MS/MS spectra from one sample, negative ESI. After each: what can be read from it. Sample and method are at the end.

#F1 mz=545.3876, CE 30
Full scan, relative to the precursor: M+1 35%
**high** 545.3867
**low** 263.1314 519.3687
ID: Best ion formula, uncertain: C33H53O6-. A better scan would help confirm this. It comes off at 24 s.

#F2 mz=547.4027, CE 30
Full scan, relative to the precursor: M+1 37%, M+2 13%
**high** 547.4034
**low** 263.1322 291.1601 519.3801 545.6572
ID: Best ion formula, uncertain: C33H55O6-. A better scan would help confirm this. It comes off at 28 s.

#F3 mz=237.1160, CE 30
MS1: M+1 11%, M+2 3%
**high** 96.9599 [HO4S- loss of C10H20]
**low** 79.9582 98.9559
ID: C10H21O4S-; most likely C10H22O4S as [M-H]-. No structure assigned. Likely class: Organic sulfuric acids and derivatives. Estimated probability 0.89. It comes off at 27 s.
Chance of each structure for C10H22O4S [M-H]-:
  15% decyl hydrogen sulfate, CCCCCCCCCCOS(=O)(=O)O
  5% 3-ethyloctyl hydrogen sulfate, CCCCCC(CC)CCOS(=O)(=O)O
  5% decan-2-yl hydrogen sulfate, CCCCCCCCC(C)OS(=O)(=O)O
  75% other

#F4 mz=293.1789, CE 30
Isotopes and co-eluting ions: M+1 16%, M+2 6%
**high** 96.9601 [HO4S- loss of C14H28] 293.1787 [C14H29O4S- (precursor)]
**low** 79.9566
ID: C14H29O4S-; most likely C14H30O4S as [M-H]-. No structure assigned. Likely class: Organic sulfuric acids and derivatives. Estimated probability 0.98. It comes off at 26 s.
Chance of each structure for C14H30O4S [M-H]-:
  30% Myristyl sulfate, CCCCCCCCCCCCCCOS(=O)(=O)O
  14% sodium-tetradecyl-sulfate, CCCCC(CC)CCC(CC(C)C)OS(=O)(=O)O
  56% other

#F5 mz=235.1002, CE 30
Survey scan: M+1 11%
**high** 96.9601 [HO4S- loss of C10H18]
**low** 79.9579 235.0980
ID: C10H19O4S-; most likely C10H20O4S as [M-H]-. No structure assigned. Estimated probability 0.83. It comes off at 27 s.
Chance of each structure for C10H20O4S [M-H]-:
  8% dec-3-en-1-yl hydrogen sulfate, CCCCCCC=CCCOS(=O)(=O)O
  4% CC1CCC(C(C)C)C(OS(=O)(=O)O)C1
  88% other

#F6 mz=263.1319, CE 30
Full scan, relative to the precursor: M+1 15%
**high** 96.9600 [HO4S- loss of C12H22]
**mid** 263.1326 [C12H23O4S- (precursor)]
**low** 123.0507
ID: Ion formula C12H23O4S-; adduct and structure open. Another ion of the same compound would help confirm this. Estimated probability 0.92. It comes off at 27 s.

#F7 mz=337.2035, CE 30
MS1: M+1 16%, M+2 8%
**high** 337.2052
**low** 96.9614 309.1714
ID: Best ion formula, uncertain: C16H33O5S-. Another ion of the same compound would help confirm this. It comes off at 26 s.

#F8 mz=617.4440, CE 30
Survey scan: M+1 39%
**high** 617.4467 [C37H61O7- (precursor)]
**mid** 591.4276 [C35H59O7- loss of C2H2]
**low** 335.1884 [C19H27O5-]
ID: Best ion formula, uncertain: C37H61O7-. Another ion of the same compound would help confirm this. Estimated probability 0.75. It comes off at 24 s.

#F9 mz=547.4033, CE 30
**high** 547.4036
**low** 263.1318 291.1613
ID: Best ion formula, uncertain: C33H55O6-. A better scan would help confirm this. It comes off at 23 s.

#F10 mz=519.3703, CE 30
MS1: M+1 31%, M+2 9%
**high** 519.3727 [C31H51O6- (precursor)]
**low** 255.2258 263.1288 [C15H19O4-]
ID: Ion formula C31H51O6-; adduct and structure open. A better scan would help confirm this. Estimated probability 0.95. It comes off at 28 s.

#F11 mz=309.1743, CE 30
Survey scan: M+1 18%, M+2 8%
**high** 309.1735 [C14H29O5S- (precursor)]
**mid** 96.9600 [HO4S-]
**low** 79.9554 122.9770
ID: [M-H]- of C14H30O5S; probably C12-ae1s (tentative), CCCCCCCCCCCCOCCOS(=O)(=O)O or a near isomer. Likely class: Organic sulfuric acids and derivatives. Estimated probability 0.81. It comes off at 27 s.
Chance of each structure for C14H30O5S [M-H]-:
  81% C12-ae1s (tentative), CCCCCCCCCCCCOCCOS(=O)(=O)O
  19% other

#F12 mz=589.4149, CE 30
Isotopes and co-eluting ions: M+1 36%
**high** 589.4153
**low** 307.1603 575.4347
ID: Best ion formula, uncertain: C32H63O5P2-. It comes off at 24 s.

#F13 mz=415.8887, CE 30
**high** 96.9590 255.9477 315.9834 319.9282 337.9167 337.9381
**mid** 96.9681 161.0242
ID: Likely inorganic or metal-containing ion. A better scan would help confirm this. Estimated probability 0.78. It comes off at 22 s.

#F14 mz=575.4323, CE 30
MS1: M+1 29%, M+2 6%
**high** 575.4348 [C35H59O6- (precursor)]
**low** 291.1680 547.4012 [C33H55O6- loss of C2H4]
ID: Best ion formula, uncertain: C35H59O6-. Another ion of the same compound would help confirm this. Estimated probability 0.68. It comes off at 23 s.

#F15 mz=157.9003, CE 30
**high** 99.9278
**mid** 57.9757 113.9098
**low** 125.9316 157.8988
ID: Likely inorganic or metal-containing ion. Estimated probability 0.80. It comes off at 27 s.

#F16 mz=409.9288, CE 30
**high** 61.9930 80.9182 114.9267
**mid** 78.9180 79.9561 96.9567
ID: Likely inorganic or metal-containing ion. Estimated probability 0.80. It comes off at 22 s.

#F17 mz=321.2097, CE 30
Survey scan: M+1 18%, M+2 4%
**high** 96.9601 [HO4S-] 321.2124 [C16H33O4S- (precursor)]
**low** 79.9611 218.0526
ID: Tentatively Hexadecyl sulfate, CCCCCCCCCCCCCCCCOS(=O)(=O)O or a related isomer (C16H34O4S, [M-H]-). Likely class: Organic sulfuric acids and derivatives. Estimated probability 0.54. It comes off at 25 s.
Chance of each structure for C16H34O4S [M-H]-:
  29% Hexadecyl sulfate, CCCCCCCCCCCCCCCCOS(=O)(=O)O
  9% 2-hexyldecyl hydrogen sulfate, CCCCCCCCC(CCCCCC)COS(=O)(=O)O
  8% hexadecan-8-yl hydrogen sulfate, CCCCCCCCC(CCCCCCC)OS(=O)(=O)O
  7% hexadecan-7-yl hydrogen sulfate, CCCCCCCCCC(CCCCCC)OS(=O)(=O)O
  4% 13-methylpentadecyl hydrogen sulfate, CCC(C)CCCCCCCCCCCCOS(=O)(=O)O
  43% other

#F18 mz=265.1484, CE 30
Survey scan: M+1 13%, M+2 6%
**high** 96.9602 [HO4S- loss of C12H24] 265.1475 [C12H25O4S- (precursor)]
**low** 79.9578
ID: [M-H]- of C12H26O4S; probably Dodecyl sulfate, CCCCCCCCCCCCOS(=O)(=O)O or a near isomer. Likely class: Organic sulfuric acids and derivatives. Estimated probability 0.81. It comes off at 27 s.
Chance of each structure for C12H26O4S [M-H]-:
  81% Dodecyl sulfate, CCCCCCCCCCCCOS(=O)(=O)O
  19% other

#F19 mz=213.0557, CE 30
**high** 213.0562 [C13H9O3- (precursor)]
**mid** 93.0346 [C6H5O- loss of C7H4O2] 134.9153 176.9176
**low** 61.9893 91.0196 92.0256 [C6H4O-•] 119.0433 119.0510 120.0222 125.0176 132.9276 143.0484 152.9276 157.0687 167.0499 168.0529 169.0334 169.0656 [C12H9O- loss of CO2] 171.0428 183.0467 184.0533 185.0624 194.9249 195.0454 211.0382
ID: C13H9O3-; most likely C13H10O3 as [M-H]-. No structure assigned. Likely class: Benzene and substituted derivatives. A better scan would help confirm this. Estimated probability 0.88. It comes off at 21 s.
Chance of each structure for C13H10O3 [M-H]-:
  35% 3-Phenoxybenzoic acid, O=C(O)c1cccc(Oc2ccccc2)c1
  9% 4-phenoxybenzoic acid, O=C(O)c1ccc(Oc2ccccc2)cc1
  4% 2-Phenoxybenzoic acid, O=C(O)c1ccccc1Oc1ccccc1
  52% other

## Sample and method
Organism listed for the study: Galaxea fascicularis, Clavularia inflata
Mass spectrometer: ABI Sciex 6600 TripleTOF
Study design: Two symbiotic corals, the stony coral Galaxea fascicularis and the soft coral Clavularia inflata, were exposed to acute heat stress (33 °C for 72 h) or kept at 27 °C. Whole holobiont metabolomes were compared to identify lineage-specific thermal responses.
Time: 72 h
Method: HILIC, negative mode
Material: whole coral holobiont
Treatment: heat stress (33 °C)
This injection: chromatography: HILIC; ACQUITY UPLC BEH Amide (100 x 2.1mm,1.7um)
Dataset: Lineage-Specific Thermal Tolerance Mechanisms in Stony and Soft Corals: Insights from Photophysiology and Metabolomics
